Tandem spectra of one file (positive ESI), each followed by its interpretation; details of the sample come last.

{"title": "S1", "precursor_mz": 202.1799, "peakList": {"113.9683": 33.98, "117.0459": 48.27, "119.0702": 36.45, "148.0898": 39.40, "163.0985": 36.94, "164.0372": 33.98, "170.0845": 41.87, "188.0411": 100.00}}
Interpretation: The ion is C11H24NO2+. Some main peaks are unassigned, so the spectrum may be mixed. tR 658 s.

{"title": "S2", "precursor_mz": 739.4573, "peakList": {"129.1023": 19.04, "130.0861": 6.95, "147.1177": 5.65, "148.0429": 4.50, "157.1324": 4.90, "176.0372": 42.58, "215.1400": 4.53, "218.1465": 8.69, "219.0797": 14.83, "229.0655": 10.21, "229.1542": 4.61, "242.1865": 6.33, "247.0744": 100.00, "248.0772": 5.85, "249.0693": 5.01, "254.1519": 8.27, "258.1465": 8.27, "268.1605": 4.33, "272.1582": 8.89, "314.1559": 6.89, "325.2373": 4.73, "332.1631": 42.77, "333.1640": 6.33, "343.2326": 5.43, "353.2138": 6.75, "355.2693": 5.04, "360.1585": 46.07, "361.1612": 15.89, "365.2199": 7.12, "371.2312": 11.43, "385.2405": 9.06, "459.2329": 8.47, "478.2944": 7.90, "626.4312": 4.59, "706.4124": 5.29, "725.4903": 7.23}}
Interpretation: By mass alone: 130.0861 C6H12NO2+, 129.1023 C6H13N2O+. tR 485 s.

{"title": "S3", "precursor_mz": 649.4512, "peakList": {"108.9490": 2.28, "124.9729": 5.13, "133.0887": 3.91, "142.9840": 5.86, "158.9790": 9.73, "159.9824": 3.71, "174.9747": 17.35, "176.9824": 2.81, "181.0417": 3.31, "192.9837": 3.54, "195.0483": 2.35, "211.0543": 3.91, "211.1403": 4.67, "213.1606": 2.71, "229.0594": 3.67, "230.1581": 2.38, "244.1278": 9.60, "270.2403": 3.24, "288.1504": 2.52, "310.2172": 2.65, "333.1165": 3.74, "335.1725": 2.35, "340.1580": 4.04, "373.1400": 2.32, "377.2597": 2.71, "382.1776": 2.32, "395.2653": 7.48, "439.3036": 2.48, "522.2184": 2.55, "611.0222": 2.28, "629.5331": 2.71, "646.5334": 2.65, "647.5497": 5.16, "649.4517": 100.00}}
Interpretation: Best ion formula, uncertain: C32H66NaO11+. Another ion of the same compound would help confirm this. tR 545 s.

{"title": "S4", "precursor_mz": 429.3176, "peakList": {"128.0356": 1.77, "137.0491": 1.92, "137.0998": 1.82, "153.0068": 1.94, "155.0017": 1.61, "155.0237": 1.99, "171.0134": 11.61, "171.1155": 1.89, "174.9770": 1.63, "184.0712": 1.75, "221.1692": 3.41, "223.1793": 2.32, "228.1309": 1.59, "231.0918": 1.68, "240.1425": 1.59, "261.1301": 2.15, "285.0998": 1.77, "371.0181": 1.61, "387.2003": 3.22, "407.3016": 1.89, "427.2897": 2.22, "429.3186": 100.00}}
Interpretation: Best ion formula, uncertain: C22H46NaO6+. Another ion of the same compound would help confirm this. tR 551 s.

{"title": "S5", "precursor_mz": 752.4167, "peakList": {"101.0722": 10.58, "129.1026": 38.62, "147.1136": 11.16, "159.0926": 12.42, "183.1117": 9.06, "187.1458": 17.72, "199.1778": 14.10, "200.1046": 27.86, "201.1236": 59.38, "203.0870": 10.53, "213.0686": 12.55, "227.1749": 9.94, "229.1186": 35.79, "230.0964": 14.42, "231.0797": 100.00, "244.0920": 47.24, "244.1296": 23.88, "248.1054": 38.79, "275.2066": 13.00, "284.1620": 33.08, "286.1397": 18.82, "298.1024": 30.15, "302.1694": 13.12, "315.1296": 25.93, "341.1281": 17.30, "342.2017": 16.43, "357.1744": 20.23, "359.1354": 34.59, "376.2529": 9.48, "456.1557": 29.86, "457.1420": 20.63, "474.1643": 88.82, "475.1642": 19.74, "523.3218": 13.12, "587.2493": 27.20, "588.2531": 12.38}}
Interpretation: By mass alone: 129.1026 C6H13N2O+. tR 442 s.

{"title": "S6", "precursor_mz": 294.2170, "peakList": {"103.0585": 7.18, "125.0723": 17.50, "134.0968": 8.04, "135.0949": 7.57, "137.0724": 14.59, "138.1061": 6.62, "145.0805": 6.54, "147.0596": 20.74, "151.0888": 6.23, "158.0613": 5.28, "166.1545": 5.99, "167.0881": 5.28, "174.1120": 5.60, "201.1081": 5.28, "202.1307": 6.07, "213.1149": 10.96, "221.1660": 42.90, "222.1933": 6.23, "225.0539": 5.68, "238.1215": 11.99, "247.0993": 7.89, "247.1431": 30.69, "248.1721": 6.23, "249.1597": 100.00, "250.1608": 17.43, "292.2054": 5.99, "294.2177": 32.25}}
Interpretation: Precursor loses C2H7N to 249.1597. By mass alone: 134.0968 C9H12N+. tR 574 s.

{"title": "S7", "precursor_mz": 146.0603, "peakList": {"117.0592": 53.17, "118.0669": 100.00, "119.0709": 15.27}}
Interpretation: Best ion formula, uncertain: C9H8NO+. A better scan would help confirm this. tR 341 s.

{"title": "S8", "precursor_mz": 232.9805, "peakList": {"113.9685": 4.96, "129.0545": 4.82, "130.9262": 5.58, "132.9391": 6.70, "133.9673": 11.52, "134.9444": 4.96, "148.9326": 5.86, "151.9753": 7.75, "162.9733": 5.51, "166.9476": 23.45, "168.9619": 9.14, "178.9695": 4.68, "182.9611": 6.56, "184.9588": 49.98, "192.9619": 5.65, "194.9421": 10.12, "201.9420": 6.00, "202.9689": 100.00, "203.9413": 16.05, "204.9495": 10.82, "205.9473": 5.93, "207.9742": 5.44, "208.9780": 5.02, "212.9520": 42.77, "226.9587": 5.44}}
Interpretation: Likely inorganic or metal-containing ion. tR 841 s.

{"title": "S9", "precursor_mz": 512.5023, "peakList": {"95.0878": 7.18, "120.0833": 5.31, "222.1354": 6.34, "228.2281": 14.89, "256.2085": 5.69, "256.2633": [100.00, "C16H34NO+"], "257.2705": 11.71, "283.2627": [68.85, "C18H35O2+"], "284.1792": 5.24, "284.2632": 11.07, "284.3047": 6.28, "311.2966": 4.86, "334.1996": 4.72, "416.3342": 5.76, "459.3208": 5.11, "512.5067": [32.74, "C32H66NO3+ precursor"]}}
Interpretation: The ion is C32H66NO3+. A better scan would help confirm this. tR 579 s.

{"title": "S10", "precursor_mz": 565.5670, "peakList": {"185.1375": 6.04, "214.1115": 5.55, "281.2876": 11.51, "282.2774": [83.35, "C18H36NO+"], "283.2800": 16.77, "299.3047": [24.07, "C18H39N2O+"], "300.3201": 4.77, "309.3228": 38.31, "310.0829": 4.84, "310.3107": [100.00, "C20H40NO+"], "311.3105": 28.83, "327.3323": 18.38, "563.3110": 11.72, "563.5294": 4.91}}
Interpretation: Likely N-[2-(hexadecanoylamino)ethyl]octadecanamide, CCCCCCCCCCCCCCCCCC(=O)NCCNC(=O)CCCCCCCCCCCCCCC or a close isomer (C36H72N2O2, [M+H]+). Likely class: Fatty Acyls. A better scan would help confirm this. tR 653 s.
Ranked candidates for C36H72N2O2 [M+H]+: N-[2-(hexadecanoylamino)ethyl]octadecanamide, CCCCCCCCCCCCCCCCCC(=O)NCCNC(=O)CCCCCCCCCCCCCCC (0.73); other (0.27)

{"title": "S11", "precursor_mz": 537.5370, "peakList": {"105.0445": 4.96, "281.2939": [10.05, "C18H37N2+"], "282.2796": [100.00, "C18H36NO+"], "283.2805": 19.30, "299.3040": [9.65, "C18H39N2O+"], "300.3080": 9.45, "496.1771": 4.96, "499.2672": 7.37}}
Interpretation: Tentatively N-[2-(hexadecanoylamino)ethyl]hexadecanamide, CCCCCCCCCCCCCCCC(=O)NCCNC(=O)CCCCCCCCCCCCCCC or a related isomer (C34H68N2O2, [M+H]+). Likely class: Fatty Acyls. tR 678 s.
Ranked candidates for C34H68N2O2 [M+H]+: N-[2-(hexadecanoylamino)ethyl]hexadecanamide, CCCCCCCCCCCCCCCC(=O)NCCNC(=O)CCCCCCCCCCCCCCC (0.67); other (0.33)

{"title": "S12", "precursor_mz": 455.2494, "peakList": {"100.0440": 8.10, "110.0999": 7.07, "112.1169": 7.07, "120.0484": 5.92, "120.0805": [11.42, "C8H10N+"], "130.0682": 10.21, "140.1085": 6.16, "152.0706": [7.86, "C8H10NO2+"], "153.1044": 42.85, "154.0868": [10.09, "C8H12NO2+"], "154.1228": [7.55, "C9H16NO+"], "156.0834": 8.40, "156.1067": 23.45, "168.1020": [7.73, "C9H14NO2+"], "169.1333": [41.14, "C9H17N2O+"], "181.0962": [21.63, "C9H13N2O2+"], "184.0746": [10.03, "C12H10NO+"], "184.0950": 6.04, "197.0914": [8.58, "C9H13N2O3+"], "197.1270": [23.50, "C10H17N2O2+"], "198.1311": 5.80, "199.1057": 5.68, "201.1197": 6.65, "213.1248": [39.58, "C13H15N3+•"], "215.1395": [100.00, "C10H19N2O3+"], "216.1454": 9.97, "225.1171": 7.19, "227.1104": 6.04, "229.0951": [13.29, "C13H13N2O2+"], "239.1277": 7.86, "241.1136": [12.21, "C6H17N4O6+"], "250.2132": [7.31, "C11H28N3O3+"], "298.1783": [14.50, "C19H24NO2+"], "299.1832": 6.52, "308.1187": 7.98, "322.2382": [7.86, "C19H32NO3+"]}}
Interpretation: Best ion formula, uncertain: C21H35N4O7+. tR 362 s.

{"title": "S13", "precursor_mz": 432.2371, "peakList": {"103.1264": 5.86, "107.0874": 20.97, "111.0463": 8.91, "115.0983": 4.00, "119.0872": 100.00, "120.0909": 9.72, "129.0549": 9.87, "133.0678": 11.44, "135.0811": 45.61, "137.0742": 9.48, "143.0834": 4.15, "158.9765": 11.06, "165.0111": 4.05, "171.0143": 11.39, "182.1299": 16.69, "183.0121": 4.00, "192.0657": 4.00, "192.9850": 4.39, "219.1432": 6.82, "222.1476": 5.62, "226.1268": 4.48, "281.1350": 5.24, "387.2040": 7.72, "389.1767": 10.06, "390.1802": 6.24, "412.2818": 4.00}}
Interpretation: The ion is C24H34NO6+. Some main peaks are unassigned, so the spectrum may be mixed. tR 456 s.

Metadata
Sample origin: Cutibacterium acnes
MS platform: maXis
Treatment: monoculture
Strain: KPA171202
Setting: anaerobic culture
Medium: BHI liquid medium
Material: culture supernatant XAD16 extract
Method: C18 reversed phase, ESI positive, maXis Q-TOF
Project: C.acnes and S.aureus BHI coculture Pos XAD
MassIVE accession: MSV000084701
